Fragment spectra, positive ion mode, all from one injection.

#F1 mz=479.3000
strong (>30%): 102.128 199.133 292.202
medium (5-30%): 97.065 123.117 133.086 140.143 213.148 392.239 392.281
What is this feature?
Low-mass fragments fit 140.143 C9H18N+, 123.117 C9H15+, 102.128 C6H16N+. Elutes at 6.4 min.

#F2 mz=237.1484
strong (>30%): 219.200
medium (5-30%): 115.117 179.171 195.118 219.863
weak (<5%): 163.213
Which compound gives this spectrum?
Composition C14H21O3+; not identified further. This scan alone may not settle the call. Some main peaks are unassigned, so the spectrum may be mixed. Elutes at 6.4 min.

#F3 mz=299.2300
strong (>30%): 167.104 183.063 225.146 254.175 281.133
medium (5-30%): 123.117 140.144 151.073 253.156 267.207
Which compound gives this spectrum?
No confident match or formula. Elutes at 6.5 min.

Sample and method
Organism or sample type: Homo sapiens
Instrument: LTQ Orbitrap Velos
Study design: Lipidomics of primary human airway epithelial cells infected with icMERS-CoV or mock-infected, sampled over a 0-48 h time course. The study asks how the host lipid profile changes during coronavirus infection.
Time: 48 h
Treatment: icMERS-CoV infection
Material: primary human airway epithelial cells
Method: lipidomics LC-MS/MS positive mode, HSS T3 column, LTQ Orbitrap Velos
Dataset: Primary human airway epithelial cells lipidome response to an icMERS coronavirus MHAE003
